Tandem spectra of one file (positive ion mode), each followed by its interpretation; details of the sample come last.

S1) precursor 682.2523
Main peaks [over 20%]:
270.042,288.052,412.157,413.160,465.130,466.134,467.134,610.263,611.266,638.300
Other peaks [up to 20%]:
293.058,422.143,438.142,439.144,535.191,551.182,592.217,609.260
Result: Unassigned. Retention 9.1 min.

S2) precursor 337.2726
Main peaks [over 20%]:
55.054 [C4H7+],67.054 [C5H7+],69.070 [C5H9+],81.070 [C6H9+],83.085 [C6H11+],95.085 [C7H11+],109.101 [C8H13+],229.959,231.954,240.991,256.263,315.064,337.273 [C21H37O3+ precursor]
Other peaks [up to 20%]:
57.034 [C3H5O+],93.070 [C7H9+],97.101 [C7H13+],240.966,297.053
Result: Composition C21H37O3+; not identified further. Confidence 1.00. Retention 9.2 min.

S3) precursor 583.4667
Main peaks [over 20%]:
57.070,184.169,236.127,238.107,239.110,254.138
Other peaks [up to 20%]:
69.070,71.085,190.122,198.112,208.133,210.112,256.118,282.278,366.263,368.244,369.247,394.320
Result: Candidate ion formulas, none certain: C33H63N2O6+, score 0.64. If right, neutral C33H59NO6, [M+NH4]+. Under C33H63N2O6+: main product ions: 368.244 C20H34NO5+, 366.263 C21H36NO4+, 282.278 C18H36NO+, 256.118 C12H18NO5+, 254.138 C13H20NO4+, 238.107 C12H16NO4+, 236.127 C13H18NO3+, 210.112 C11H16NO3+, 208.133 C12H18NO2+, 198.112 C10H16NO3+, 190.122 C12H16NO+, 184.169 C11H22NO+, 71.085 C5H11+, 69.070 C5H9+, 57.070 C4H9+. Retention 9.2 min.

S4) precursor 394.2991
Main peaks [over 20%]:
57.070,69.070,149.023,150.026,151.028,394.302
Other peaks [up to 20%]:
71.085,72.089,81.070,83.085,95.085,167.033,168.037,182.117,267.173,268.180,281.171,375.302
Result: Small ions: 95.085 C7H11+, 83.085 C6H11+, 81.070 C6H9+, 71.085 C5H11+, 69.070 C5H9+, 57.070 C4H9+. Retention 9.3 min.

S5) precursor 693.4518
Main peaks [over 20%]:
693.451 [C37H66NaO10+ precursor]
Other peaks [up to 20%]:
57.070 [C4H9+],71.085 [C5H11+],81.070 [C6H9+],83.085 [C6H11+],95.085 [C7H11+],97.101 [C7H13+],107.085 [C8H11+],125.096 [C8H13O+],189.112 [C9H17O4+],211.094 [C9H16NaO4+],227.127 [C12H19O4+],249.109 [C12H18NaO4+],437.213 [C21H34NaO8+],438.218,483.367 [C28H51O6+],505.349 [C28H50NaO6+ (loss of C9H16O4)],506.351
Result: Best ion formula, uncertain: C37H66NaO10+. Retention 9.1 min.

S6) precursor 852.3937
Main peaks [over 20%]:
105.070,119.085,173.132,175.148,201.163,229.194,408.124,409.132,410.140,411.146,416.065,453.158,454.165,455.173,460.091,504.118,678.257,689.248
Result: Small ions: 173.132 C13H17+, 119.085 C9H11+, 105.070 C8H9+. Retention 9.3 min.

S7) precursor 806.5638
Main peaks [over 20%]:
86.096 [C5H12N+],146.981 [C2H5NaO4P+],623.498,747.490 [C41H73NaO8P+ (loss of C3H9N)],806.563 [C44H82NNaO8P+ precursor]
Other peaks [up to 20%]:
67.054 [C5H7+],69.070 [C5H9+],71.073,81.070 [C6H9+],83.085 [C6H11+],95.085 [C7H11+],97.101,109.101 [C8H13+],121.101,188.008,601.517,624.502,748.493
Result: Likely formula C44H82NO8P ([M+Na]+, ion C44H82NNaO8P+). Likely class: Glycerophospholipids. Confidence 0.84. Retention 9.1 min.

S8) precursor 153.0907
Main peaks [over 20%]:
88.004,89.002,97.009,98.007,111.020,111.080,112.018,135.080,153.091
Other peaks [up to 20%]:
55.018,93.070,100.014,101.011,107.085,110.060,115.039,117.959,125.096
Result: Composition C9H13O2+; not identified further. A better scan would help confirm this. Much of the strong signal is not assigned to this ion. Retention 9.0 min.

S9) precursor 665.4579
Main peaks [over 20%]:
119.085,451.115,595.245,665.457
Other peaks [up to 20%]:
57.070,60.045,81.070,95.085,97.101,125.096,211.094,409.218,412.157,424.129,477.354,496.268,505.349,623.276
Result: Composition C36H66NaO9+; not identified further. Retention 9.2 min.

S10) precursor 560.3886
Main peaks [over 20%]:
560.391 [C31H55NNaO6+ precursor]
Other peaks [up to 20%]:
57.070 [C4H9+],71.085 [C5H11+],163.111 [C11H15O+],190.122 [C12H16NO+],208.133 [C12H18NO2+],209.117 [C12H17O3+],216.099 [C11H15NNaO2+],218.117 [C13H16NO2+],236.127 [C13H18NO3+],254.138 [C13H20NO4+],276.120 [C13H19NNaO4+],305.172 [C16H26NaO4+],336.141 [C15H23NNaO6+],388.245 [C21H35NNaO4+ (loss of C10H20O2)],448.266 [C23H39NNaO6+ (loss of C8H16)],500.369 [C29H51NNaO4+ (loss of C2H4O2)],501.374
Result: Likely formula C31H55NO6 ([M+Na]+, ion C31H55NNaO6+). A better scan would help confirm this. Confidence 0.73. Retention 9.2 min.

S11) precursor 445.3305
Main peaks [over 20%]:
57.070 [C4H9+],69.070 [C5H9+],81.070 [C6H9+],83.085 [C6H11+],343.262 [C23H35O2+ (loss of C5H10O2)],409.272
Other peaks [up to 20%]:
89.060,93.070 [C7H9+],95.085 [C7H11+],105.070 [C8H9+],107.085 [C8H11+],145.101 [C11H13+],161.132 [C12H17+],285.184 [C19H25O2+ (loss of C9H20O2)],344.264,390.070,393.315,401.188
Result: Likely formula C28H44O4 ([M+H]+, ion C28H45O4+). Confidence 0.82. Retention 9.0 min.

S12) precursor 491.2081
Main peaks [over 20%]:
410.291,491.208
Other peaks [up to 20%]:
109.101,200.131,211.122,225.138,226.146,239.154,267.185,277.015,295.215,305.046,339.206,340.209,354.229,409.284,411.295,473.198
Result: Neutral losses: H2O to 473.198. Small ions: 109.101 C8H13+. Retention 9.2 min.

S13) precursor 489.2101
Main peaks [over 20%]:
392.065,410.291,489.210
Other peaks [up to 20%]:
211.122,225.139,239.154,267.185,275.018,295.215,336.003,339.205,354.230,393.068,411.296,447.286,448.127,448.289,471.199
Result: Neutral losses: H2O to 471.199. Retention 9.2 min.

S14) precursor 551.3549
Main peaks [over 20%]:
551.353 [C29H52NaO8+ precursor]
Other peaks [up to 20%]:
57.070 [C4H9+],71.085 [C5H11+],81.070 [C6H9+],83.085 [C6H11+],85.101 [C6H13+],87.044 [C4H7O2+],89.060,95.085 [C7H11+],121.064 [C8H9O+],139.075 [C8H11O2+],167.070 [C9H11O3+],170.153,185.080 [C9H13O4+],491.334 [C27H48NaO6+ (loss of C2H4O2)],495.292 [C25H44NaO8+ (loss of C4H8)],509.324,510.325
Result: Likely formula C29H52O8 ([M+Na]+, ion C29H52NaO8+). A better scan would help confirm this. Confidence 0.87. Retention 9.0 min.
Structure candidates for C29H52O8 [M+Na]+, most likely first: CCCCCCC(C)(C)c1ccc(OCCOCCOCCOCCOCCOCCOCCO)cc1 (0.13); something else (0.87)

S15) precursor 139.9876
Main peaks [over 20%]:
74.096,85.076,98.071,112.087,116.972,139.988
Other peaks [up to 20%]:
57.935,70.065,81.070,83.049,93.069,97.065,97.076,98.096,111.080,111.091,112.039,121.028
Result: Unassigned. Retention 9.1 min.

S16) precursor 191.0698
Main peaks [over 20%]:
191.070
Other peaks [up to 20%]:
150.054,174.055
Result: Reads as calcium adduct ion (CaC5H15N2O3+). A better scan would help confirm this. Confidence 0.73. Retention 9.1 min.

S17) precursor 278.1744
Main peaks [over 20%]:
278.174 [C16H24NO3+ precursor]
Other peaks [up to 20%]:
67.054 [C5H7+],69.070 [C5H9+],81.070 [C6H9+ (loss of C10H15NO3)],93.070 [C7H9+ (loss of C9H15NO3)],95.085 [C7H11+ (loss of C9H13NO3)],97.101 [C7H13+ (loss of C9H11NO3)],107.085 [C8H11+ (loss of C8H13NO3)],109.101 [C8H13+ (loss of C8H11NO3)],121.101 [C9H13+ (loss of C7H11NO3)],123.116 [C9H15+ (loss of C7H9NO3)],135.117 [C10H15+ (loss of C6H9NO3)],140.034 [C6H6NO3+ (loss of C10H18)],154.049 [C7H8NO3+ (loss of C9H16)],168.065 [C8H10NO3+ (loss of C8H14)],182.081 [C9H12NO3+ (loss of C7H12)],208.096 [C11H14NO3+ (loss of C5H10)],217.086
Result: Likely formula C16H23NO3 ([M+H]+, ion C16H24NO3+). Confidence 0.89. Retention 9.2 min.
Structure candidates for C16H23NO3 [M+H]+, most likely first: Cordypyridone B, C=CC1(C)CC(C)CC(C)C1c1c(O)ccn(O)c1=O (0.33); CC1CC(C)C2c3c(ccn(O)c3=O)OC(C)C2(C)C1 (0.16); C=CCC1CC(C)CC(C)C1c1c(O)ccn(O)c1=O (0.12); Hypocrellutin A, CC1CC(C)C2c3c(ccn(O)c3=O)OC(C)(C1)C2C (0.10); something else (0.29)

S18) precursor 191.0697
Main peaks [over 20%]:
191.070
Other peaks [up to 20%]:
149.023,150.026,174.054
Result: Reads as calcium adduct ion (CaC5H15N2O3+). A better scan would help confirm this. Confidence 0.73. Retention 9.3 min.

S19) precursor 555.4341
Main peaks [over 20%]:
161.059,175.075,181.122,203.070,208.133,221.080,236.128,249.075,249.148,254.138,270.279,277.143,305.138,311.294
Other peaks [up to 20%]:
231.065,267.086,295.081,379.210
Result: Candidate ion formulas, none certain: C31H59N2O6+, score 0.23. Retention 9.2 min.

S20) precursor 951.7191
Main peaks [over 20%]:
353.229 [C18H34NaO5+],671.483 [C39H68NaO7+],951.722 [C57H100NaO9+ precursor]
Other peaks [up to 20%]:
67.054 [C5H7+],69.070 [C5H9+],79.054 [C6H7+],81.070 [C6H9+],83.085 [C6H11+],93.070 [C7H9+],95.085 [C7H11+],107.085 [C8H11+],109.101 [C8H13+],121.101 [C9H13+],335.218 [C18H32NaO4+],351.214 [C18H32NaO5+],354.232,669.467 [C39H66NaO7+],672.487
Result: Best ion formula, uncertain: C57H100NaO9+. Retention 9.1 min.

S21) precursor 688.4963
Main peaks [over 20%]:
97.101 [C7H13+],125.096 [C8H13O+],189.112 [C9H17O4+],227.127 [C12H19O4+],397.221,415.231 [C21H35O8+],483.367 [C28H51O6+]
Other peaks [up to 20%]:
55.054 [C4H7+],67.054 [C5H7+],81.070 [C6H9+],83.085 [C6H11+],95.085 [C7H11+],107.085 [C8H11+],153.091 [C9H13O2+],171.101 [C9H15O3+],228.131,245.138 [C12H21O5+],653.460 [C37H65O9+ (loss of H2O + NH3)]
Result: Best ion formula, uncertain: C37H70NO10+. Retention 9.1 min.

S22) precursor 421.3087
Main peaks [over 20%]:
57.070 [C4H9+],69.070 [C5H9+],83.085 [C6H11+],95.085 [C7H11+],225.127 [C16H17O+ (loss of C13H24O)],237.127 [C17H17O+ (loss of C12H24O)],263.143 [C19H19O+ (loss of C10H22O)],264.150 [C19H20O+•],265.158 [C19H21O+ (loss of C10H20O)],389.283 [C28H37O+ (loss of CH4O)],421.309 [C29H41O2+ precursor]
Other peaks [up to 20%]:
81.070 [C6H9+],87.044 [C4H7O2+],107.085 [C8H11+],109.101 [C8H13+],173.096 [C12H13O+],211.111 [C15H15O+],249.127 [C18H17O+ (loss of C11H24O)]
Result: Best ion formula, uncertain: C29H41O2+. Confidence 0.56. Retention 9.2 min.

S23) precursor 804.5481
Main peaks [over 20%]:
86.096 [C5H12N+],146.981 [C2H5NaO4P+],621.483,745.475 [C41H71NaO8P+ (loss of C3H9N)],804.548 [C44H80NNaO8P+ precursor]
Other peaks [up to 20%]:
67.054 [C5H7+],69.070,71.073,81.070 [C6H9+],93.070 [C7H9+],95.085 [C7H11+],109.101 [C8H13+],123.117,188.008 [C4H8NNaO4P+],465.236,599.502,622.486,746.479
Result: A weak lead: PC 36:4, C44H80NO8P, [M+Na]+. Confidence 0.60. Retention 9.1 min.

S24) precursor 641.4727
Main peaks [over 20%]:
234.148 [C14H20NO2+],280.154 [C15H22NO4+],298.164 [C15H24NO5+]
Other peaks [up to 20%]:
71.085 [C5H11+],189.127 [C13H17O+],190.158 [C13H20N+],207.138 [C13H19O2+],216.138 [C14H18NO+],217.122 [C14H17O2+],235.132 [C14H19O3+],244.133 [C15H18NO2+],253.143 [C14H21O4+],262.143 [C15H20NO3+],281.161,299.168,340.174 [C17H26NO6+],410.289 [C23H40NO5+],477.318 [C23H45N2O8+ (loss of C12H20)]
Result: Best ion formula, uncertain: C35H65N2O8+. Confidence 0.67. Retention 9.2 min.

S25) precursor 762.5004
Main peaks [over 20%]:
120.966,184.073,426.237 [C20H38NNaO5P+],457.231 [C21H39NaO7P+]
Other peaks [up to 20%]:
81.070,86.096 [C5H12N+],95.085,124.999,164.008,185.076,186.077,221.078,306.278 [C20H36NO+],328.260 [C20H35NNaO+],337.272 [C21H37O3+],359.255,427.239,458.234
Result: Best ion formula, uncertain: C41H74NNaO8P+. A better scan would help confirm this. Confidence 0.81. Retention 9.1 min.

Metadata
Organism or sample type: Alternaria
Acquired on: Q Exactive
Material: fungal culture extract
Method: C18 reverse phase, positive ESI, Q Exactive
Time: 3 weeks
Extract: ethyl acetate
Data set: Chemical and Genetic Fungal Diversity
Accession: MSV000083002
